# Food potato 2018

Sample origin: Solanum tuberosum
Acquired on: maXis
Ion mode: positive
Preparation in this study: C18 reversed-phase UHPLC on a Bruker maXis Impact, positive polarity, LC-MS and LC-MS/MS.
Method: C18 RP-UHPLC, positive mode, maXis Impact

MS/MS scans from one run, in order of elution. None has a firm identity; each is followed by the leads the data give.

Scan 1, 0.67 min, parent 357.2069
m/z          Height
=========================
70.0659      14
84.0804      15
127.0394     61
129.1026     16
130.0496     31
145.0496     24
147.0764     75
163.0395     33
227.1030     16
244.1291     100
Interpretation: Low-mass fragments fit 147.0764 C5H11N2O3+, 145.0496 C6H9O4+, 130.0496 C5H8NO3+, 127.0394 C6H7O3+, 84.0804 C5H10N+.

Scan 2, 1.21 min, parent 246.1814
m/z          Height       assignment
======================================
84.0818      100          C5H10N+
85.0860      7
86.0969      18           C5H12N+
111.0927     8            C6H11N2+
129.1024     75
130.0868     5            C6H12NO2+
130.1028     5
139.0865     6
141.1040     5
186.1233     5            C8H16N3O2+
Interpretation: Likely formula C11H23N3O3 ([M+H]+, ion C11H24N3O3+). Likely class: Carboxylic acids and derivatives. A better scan would help confirm this. Confidence 0.93.
Possible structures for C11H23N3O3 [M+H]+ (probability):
- 0.27 Lysylvaline, CC(C)C(NC(=O)C(N)CCCCN)C(=O)O
- 0.05 Valyllysine, CC(C)C(N)C(=O)NC(CCCCN)C(=O)O
- 0.68 none of these

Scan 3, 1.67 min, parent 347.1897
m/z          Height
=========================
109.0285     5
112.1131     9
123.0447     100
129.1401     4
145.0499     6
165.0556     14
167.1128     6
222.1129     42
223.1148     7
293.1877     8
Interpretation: Low-mass fragments fit 145.0499 C6H9O4+, 123.0447 C7H7O2+, 109.0285 C6H5O2+.

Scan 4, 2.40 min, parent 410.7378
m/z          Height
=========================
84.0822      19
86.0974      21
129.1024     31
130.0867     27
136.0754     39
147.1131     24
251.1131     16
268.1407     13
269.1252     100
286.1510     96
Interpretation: Low-mass fragments fit 147.1131 C6H15N2O2+, 130.0867 C6H12NO2+.

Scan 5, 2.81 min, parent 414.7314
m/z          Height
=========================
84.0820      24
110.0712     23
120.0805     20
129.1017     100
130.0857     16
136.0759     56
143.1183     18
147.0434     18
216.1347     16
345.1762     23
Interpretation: Low-mass fragments fit 143.1183 C7H15N2O+, 136.0759 C8H10NO+, 110.0712 C5H8N3+.

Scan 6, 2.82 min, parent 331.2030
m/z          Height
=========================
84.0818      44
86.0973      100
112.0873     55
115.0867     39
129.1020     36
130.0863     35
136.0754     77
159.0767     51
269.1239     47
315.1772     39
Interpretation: Low-mass fragments fit 159.0767 C6H11N2O3+, 130.0863 C6H12NO2+, 115.0867 C5H11N2O+, 112.0873 C5H10N3+.

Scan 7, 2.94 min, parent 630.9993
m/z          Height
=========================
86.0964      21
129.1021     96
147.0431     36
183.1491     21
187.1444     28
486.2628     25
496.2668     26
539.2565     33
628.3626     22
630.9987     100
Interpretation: Low-mass fragments fit 86.0964 C5H12N+.

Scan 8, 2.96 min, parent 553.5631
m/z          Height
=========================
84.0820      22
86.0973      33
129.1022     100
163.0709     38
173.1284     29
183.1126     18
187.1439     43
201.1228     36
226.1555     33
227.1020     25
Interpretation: Low-mass fragments fit 173.1284 C8H17N2O2+.

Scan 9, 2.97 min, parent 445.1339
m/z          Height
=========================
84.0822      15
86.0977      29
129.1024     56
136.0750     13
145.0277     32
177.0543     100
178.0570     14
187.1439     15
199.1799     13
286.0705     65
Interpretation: Unknown.

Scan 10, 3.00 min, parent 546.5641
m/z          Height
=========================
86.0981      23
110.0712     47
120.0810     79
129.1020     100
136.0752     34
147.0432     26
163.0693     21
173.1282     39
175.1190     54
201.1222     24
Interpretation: Low-mass fragments fit 110.0712 C5H8N3+.

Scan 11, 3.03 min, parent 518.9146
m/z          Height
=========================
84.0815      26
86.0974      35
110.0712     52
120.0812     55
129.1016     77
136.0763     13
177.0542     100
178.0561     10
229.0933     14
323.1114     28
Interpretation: Low-mass fragments fit 136.0763 C8H10NO+, 110.0712 C5H8N3+.

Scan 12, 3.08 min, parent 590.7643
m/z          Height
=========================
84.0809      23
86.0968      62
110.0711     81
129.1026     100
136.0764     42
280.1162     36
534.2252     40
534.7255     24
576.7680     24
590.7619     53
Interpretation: Low-mass fragments fit 136.0764 C8H10NO+, 110.0711 C5H8N3+, 86.0968 C5H12N+, 84.0809 C5H10N+.

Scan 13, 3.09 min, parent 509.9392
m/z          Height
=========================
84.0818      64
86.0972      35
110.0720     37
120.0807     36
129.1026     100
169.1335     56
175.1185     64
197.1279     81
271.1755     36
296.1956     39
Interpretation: Low-mass fragments fit 169.1335 C9H17N2O+.

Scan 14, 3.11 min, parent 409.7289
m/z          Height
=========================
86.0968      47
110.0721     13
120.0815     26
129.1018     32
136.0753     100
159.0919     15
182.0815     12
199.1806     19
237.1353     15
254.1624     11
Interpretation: Low-mass fragments fit 159.0919 C10H11N2+, 86.0968 C5H12N+.

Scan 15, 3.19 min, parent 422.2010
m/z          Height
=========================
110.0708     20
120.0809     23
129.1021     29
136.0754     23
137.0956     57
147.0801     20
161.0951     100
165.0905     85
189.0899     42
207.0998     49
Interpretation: Tentative composition C18H32NO10+. A better scan would help confirm this.

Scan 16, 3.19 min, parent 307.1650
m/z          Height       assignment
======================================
117.0332     14           C8H5O+
145.0278     89           C9H5O2+
146.0312     8
149.0589     16           C9H9O2+
177.0538     100          C10H9O3+
178.0569     10
Interpretation: Tentative composition C16H23N2O4+. The call may need more than this one scan. Confidence 0.57.

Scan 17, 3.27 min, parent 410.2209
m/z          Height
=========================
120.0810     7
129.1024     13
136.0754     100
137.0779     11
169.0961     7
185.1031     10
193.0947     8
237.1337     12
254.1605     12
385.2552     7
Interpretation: No confident match or formula.

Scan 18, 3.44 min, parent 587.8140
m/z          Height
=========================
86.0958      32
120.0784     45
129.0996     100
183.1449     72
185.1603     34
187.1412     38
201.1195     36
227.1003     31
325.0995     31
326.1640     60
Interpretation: No confident match or formula.

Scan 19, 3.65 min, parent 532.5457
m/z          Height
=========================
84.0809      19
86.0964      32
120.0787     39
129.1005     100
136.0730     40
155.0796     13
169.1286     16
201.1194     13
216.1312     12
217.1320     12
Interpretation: Low-mass fragments fit 86.0964 C5H12N+, 84.0809 C5H10N+.

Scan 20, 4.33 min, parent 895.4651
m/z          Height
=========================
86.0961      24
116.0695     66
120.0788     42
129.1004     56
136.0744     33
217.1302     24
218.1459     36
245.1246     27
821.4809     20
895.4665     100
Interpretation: Low-mass fragments fit 86.0961 C5H12N+.

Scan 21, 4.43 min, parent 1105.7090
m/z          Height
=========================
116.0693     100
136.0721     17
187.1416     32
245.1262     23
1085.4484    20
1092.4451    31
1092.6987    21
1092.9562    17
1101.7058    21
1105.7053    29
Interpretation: No confident match or formula.

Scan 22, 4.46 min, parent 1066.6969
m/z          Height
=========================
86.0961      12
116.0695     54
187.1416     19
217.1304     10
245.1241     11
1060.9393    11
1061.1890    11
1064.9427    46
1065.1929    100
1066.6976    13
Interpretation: Low-mass fragments fit 86.0961 C5H12N+.

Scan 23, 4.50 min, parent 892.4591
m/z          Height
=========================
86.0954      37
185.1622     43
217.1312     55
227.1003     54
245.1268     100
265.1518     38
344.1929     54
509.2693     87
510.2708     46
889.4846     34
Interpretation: Unknown.

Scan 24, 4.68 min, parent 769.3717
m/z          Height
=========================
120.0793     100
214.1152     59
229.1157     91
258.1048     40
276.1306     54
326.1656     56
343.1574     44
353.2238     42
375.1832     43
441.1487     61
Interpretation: Not annotated.

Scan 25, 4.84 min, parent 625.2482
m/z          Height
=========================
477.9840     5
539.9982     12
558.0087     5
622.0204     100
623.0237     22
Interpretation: Tentative composition C30H41O14+. A better scan would help confirm this. Some main peaks are unassigned, so the spectrum may be mixed.

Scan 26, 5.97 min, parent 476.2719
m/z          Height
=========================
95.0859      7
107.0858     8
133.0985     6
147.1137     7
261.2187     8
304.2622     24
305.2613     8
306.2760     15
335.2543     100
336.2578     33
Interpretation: Low-mass fragments fit 107.0858 C8H11+, 95.0859 C7H11+.

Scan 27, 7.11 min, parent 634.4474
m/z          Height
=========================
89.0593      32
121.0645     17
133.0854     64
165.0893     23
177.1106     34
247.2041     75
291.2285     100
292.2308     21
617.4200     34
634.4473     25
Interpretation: Losses from the precursor: NH3 to 617.4200. Low-mass fragments fit 89.0593 C4H9O2+.
